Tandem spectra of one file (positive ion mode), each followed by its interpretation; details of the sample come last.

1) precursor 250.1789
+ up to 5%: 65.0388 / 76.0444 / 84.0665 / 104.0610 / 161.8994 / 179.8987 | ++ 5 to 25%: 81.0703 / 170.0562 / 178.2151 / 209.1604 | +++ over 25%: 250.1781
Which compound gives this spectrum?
Fragments with one fitting formula: 81.0703 C6H9+, 65.0388 C5H5+. CE 20.

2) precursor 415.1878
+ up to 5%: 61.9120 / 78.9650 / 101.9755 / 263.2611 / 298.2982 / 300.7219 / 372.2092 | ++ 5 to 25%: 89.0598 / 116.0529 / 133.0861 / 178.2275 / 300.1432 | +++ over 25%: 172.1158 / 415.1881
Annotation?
Fragments with one fitting formula: 133.0861 C6H13O3+, 89.0598 C4H9O2+. Often a marker: 133.0861 (polyethylene glycol unit), 89.0598 (polyethylene glycol unit); isomers are possible. CE 20.

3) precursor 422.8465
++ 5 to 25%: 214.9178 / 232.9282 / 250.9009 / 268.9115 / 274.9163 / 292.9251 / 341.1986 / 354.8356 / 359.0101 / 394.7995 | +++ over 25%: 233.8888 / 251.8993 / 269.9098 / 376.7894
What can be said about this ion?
Reads as inorganic or metal-containing ion. Confidence 0.80. CE 20.

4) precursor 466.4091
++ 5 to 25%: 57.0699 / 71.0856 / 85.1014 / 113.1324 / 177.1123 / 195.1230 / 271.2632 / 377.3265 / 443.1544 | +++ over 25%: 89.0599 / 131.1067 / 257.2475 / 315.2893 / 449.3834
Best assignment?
Ion C25H56NO6+, likely [M+NH4]+ of C25H52O6; structure open. Confidence 0.89. CE 20.
Possible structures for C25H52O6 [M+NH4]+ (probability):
CCCCCCCCCCCCOCCOCCOCC(C)OCC(C)OCC(C)O (in silico) 0.11
CCCCCCCCCCCCOCC(C)OCC(C)OCC(C)OCCOCCO 0.06
something else 0.83
Peaks:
57.0699 = C4H9+
71.0856 = C5H11+
85.1014 = C6H13+
113.1324 = C8H17+
131.1067 = C7H15O2+
195.1230 = C8H19O5+
377.3265 = C21H45O5+ (C4H11NO lost)
449.3834 = C25H53O6+ (NH3 lost)

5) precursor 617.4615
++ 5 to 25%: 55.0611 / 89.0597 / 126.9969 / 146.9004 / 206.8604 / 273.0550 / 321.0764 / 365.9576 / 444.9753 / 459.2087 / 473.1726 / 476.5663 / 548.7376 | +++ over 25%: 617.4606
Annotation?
The ion is C32H66NaO9+. This ion alone may not settle the call. CE 20.

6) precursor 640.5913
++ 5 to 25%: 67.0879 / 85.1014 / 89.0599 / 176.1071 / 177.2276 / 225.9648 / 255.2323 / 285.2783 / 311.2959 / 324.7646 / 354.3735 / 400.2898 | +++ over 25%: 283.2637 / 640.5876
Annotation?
Fragments with one fitting formula: 89.0599 C4H9O2+, 85.1014 C6H13+. CE 20.

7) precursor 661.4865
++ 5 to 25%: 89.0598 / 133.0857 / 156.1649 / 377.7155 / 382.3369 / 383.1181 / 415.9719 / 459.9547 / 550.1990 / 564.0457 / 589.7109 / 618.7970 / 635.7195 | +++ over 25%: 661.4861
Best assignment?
The ion is C34H70NaO10+. This ion alone may not settle the call. CE 20.

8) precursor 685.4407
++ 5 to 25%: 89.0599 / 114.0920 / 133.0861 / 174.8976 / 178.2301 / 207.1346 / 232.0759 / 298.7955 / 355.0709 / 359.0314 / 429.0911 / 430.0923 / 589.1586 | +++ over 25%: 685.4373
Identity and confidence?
Fragments with one fitting formula: 133.0861 C6H13O3+, 114.0920 C6H12NO+, 89.0599 C4H9O2+. Often a marker: 133.0861 (polyethylene glycol unit), 89.0599 (polyethylene glycol unit); isomers are possible. CE 20.

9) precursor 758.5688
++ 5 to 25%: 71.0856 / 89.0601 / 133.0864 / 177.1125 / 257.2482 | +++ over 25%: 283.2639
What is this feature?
Fragments with one fitting formula: 133.0864 C6H13O3+, 89.0601 C4H9O2+, 71.0856 C5H11+. Often a marker: 133.0864 (polyethylene glycol unit), 89.0601 (polyethylene glycol unit); isomers are possible. CE 20.

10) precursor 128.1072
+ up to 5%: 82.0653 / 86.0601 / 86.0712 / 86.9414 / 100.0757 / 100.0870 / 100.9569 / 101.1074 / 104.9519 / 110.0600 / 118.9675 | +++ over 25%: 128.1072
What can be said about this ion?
The ion is C7H14NO+. CE 10.

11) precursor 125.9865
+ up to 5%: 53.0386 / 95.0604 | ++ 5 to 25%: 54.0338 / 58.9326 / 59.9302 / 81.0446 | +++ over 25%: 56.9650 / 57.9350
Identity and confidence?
Reads as inorganic or metal-containing ion. Confidence 0.80. CE 80.

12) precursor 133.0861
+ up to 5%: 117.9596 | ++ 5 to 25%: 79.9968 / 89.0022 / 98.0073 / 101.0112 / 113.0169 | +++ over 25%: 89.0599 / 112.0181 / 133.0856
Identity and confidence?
The ion is C6H13O3+. Possibly formed in the source. CE 10.

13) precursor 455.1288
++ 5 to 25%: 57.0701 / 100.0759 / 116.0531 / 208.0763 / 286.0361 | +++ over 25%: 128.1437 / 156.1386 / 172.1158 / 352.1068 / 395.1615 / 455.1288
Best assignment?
Tentative formulas, best first: C18H28N2NaO6S2+ (score 0.45, explains 94%). Fragments with one fitting formula: 156.1386 C9H18NO+, 128.1437 C8H18N+, 100.0759 C5H10NO+, 57.0701 C4H9+. CE 20.

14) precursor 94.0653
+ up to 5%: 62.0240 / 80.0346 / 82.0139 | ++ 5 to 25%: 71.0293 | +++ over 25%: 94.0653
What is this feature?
Ion formula probably C6H8N+. The call may need more than this one scan. CE 20.

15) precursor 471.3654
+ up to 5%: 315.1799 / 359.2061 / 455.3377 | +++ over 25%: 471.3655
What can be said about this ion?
The ion is C25H52NaO6+. This ion alone may not settle the call. CE 10.

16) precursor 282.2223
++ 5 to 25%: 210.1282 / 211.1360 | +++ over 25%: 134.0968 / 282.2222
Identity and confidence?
[M+H]+ of C20H27N; best candidate, uncertain: N-phenyl-4-(2,4,4-trimethylpentan-2-yl)aniline, CC(C)(C)CC(C)(C)c1ccc(Nc2ccccc2)cc1. Class: Benzene and substituted derivatives. Confidence 0.56. CE 40.
Possible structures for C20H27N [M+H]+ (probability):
N-phenyl-4-(2,4,4-trimethylpentan-2-yl)aniline, CC(C)(C)CC(C)(C)c1ccc(Nc2ccccc2)cc1 0.56
DBDPA, CC(C)(C)c1ccc(Nc2ccc(C(C)(C)C)cc2)cc1 0.10
4-(2-methylheptan-2-yl)-N-phenylaniline, CCCCCC(C)(C)c1ccc(Nc2ccccc2)cc1 0.06
something else 0.28
Peaks:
134.0968 = C9H12N+
210.1282 = C15H16N+ (C5H12 lost)
211.1360 = C15H17N+•
282.2222 = precursor

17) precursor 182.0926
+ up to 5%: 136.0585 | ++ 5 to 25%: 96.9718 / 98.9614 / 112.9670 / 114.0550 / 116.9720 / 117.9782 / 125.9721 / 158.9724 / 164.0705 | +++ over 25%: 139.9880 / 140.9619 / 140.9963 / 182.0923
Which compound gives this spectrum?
Ion formula probably C8H12N3O2+. The call may need more than this one scan. CE 15.

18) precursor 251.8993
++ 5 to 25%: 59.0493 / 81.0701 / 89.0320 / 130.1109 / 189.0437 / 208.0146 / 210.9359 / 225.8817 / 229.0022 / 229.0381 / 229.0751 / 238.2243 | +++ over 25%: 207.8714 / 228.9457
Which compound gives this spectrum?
Unknown. CE 10.

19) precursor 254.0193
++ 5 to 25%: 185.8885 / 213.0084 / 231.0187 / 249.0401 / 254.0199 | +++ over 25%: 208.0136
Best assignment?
Tentative formulas, best first: C5H14KNO6P+ (score 0.09, explains 36%). Losses from the precursor: CH2O2 to 208.0136. CE 10.

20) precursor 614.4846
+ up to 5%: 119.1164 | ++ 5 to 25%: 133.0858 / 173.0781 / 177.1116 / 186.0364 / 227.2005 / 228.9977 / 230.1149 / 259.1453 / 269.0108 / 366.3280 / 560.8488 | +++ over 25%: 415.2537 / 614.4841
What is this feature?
Ion C31H68NO10+, likely [M+NH4]+ of C31H64O10; structure open. Confidence 0.74. CE 15.
Possible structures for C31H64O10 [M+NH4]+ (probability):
CCCCCCCCCCCCCOCCOCCOCCOCCOCCOCCOCCOCCOCCO 0.38
CC(C)CCCCCCCCCCOCCOCCOCCOCCOCCOCCOCCOCCOCCO 0.04
something else 0.58
Peaks:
133.0858 = C6H13O3+
177.1116 = C8H17O4+
227.2005 = C14H27O2+
415.2537 = C18H39O10+
614.4841 = precursor

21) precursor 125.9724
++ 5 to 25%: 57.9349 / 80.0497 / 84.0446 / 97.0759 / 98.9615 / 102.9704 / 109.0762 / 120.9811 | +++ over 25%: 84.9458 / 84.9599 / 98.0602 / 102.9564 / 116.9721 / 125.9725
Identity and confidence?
Reads as inorganic or metal-containing ion. Confidence 0.80. CE 20.

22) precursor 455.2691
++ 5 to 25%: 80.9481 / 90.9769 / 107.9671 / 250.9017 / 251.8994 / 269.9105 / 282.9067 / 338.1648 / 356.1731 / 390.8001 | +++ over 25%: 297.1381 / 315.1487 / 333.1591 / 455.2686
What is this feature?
Tentative formulas, best first: C21H45O6P2+ (score 0.11, explains 34%). CE 20.

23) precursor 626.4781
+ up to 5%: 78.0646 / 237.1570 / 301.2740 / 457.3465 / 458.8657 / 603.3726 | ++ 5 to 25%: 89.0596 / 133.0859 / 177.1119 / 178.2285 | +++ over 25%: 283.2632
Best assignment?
Tentative formulas, best first: C39H64NO5+ (score 0.69, explains 62%). Under C39H64NO5+: peaks explained: 301.2740 C18H37O3+, 283.2632 C18H35O2+. CE 20.

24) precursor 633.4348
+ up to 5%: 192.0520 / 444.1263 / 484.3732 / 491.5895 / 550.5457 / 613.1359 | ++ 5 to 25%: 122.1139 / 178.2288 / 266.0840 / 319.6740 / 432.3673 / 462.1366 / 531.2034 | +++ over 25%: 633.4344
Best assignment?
The ion is C32H66KO9+. This ion alone may not settle the call. CE 20.

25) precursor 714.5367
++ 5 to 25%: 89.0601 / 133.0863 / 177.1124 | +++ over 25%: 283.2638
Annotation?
Tentatively CCCCCCCCCCCCCCCC(=O)OCCOCCOCCOCCOCCOCCOCCOCCOCCOCCO or a related isomer (C36H72O12, [M+NH4]+). Confidence 0.58. CE 20.
Possible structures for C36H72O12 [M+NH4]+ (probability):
CCCCCCCCCCCCCCCC(=O)OCCOCCOCCOCCOCCOCCOCCOCCOCCOCCO 0.58
something else 0.42
Peaks:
89.0601 = C4H9O2+
133.0863 = C6H13O3+
177.1124 = C8H17O4+
283.2638 = C18H35O2+

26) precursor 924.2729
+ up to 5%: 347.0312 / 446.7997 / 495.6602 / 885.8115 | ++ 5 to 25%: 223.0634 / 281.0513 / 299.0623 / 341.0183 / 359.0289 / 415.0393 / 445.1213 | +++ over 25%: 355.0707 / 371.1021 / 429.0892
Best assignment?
Reads as siloxane background ion. Confidence 0.95. CE 20.

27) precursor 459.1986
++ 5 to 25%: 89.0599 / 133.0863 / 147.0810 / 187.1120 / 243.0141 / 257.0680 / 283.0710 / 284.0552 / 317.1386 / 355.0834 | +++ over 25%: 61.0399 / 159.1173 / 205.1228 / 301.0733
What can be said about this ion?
Fragments with one fitting formula: 159.1173 C12H15+, 133.0863 C6H13O3+, 89.0599 C4H9O2+. Often a marker: 89.0599 (polyethylene glycol unit); isomers are possible. CE 25.

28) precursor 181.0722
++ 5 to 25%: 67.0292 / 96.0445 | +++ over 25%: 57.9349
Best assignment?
Ion formula probably C7H9N4O2+. The call may need more than this one scan. Much of the strong signal is not assigned to this ion. CE 80.

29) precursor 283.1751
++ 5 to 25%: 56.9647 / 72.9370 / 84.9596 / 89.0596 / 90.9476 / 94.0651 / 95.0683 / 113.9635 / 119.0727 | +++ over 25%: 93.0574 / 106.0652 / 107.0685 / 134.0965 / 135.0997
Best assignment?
Fragments with one fitting formula: 134.0965 C9H12N+, 106.0652 C7H8N+, 94.0651 C6H8N+, 89.0596 C4H9O2+. Often a marker: 89.0596 (polyethylene glycol unit); isomers are possible. CE 80.

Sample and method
Organism listed for the study: Homo sapiens
Dataset: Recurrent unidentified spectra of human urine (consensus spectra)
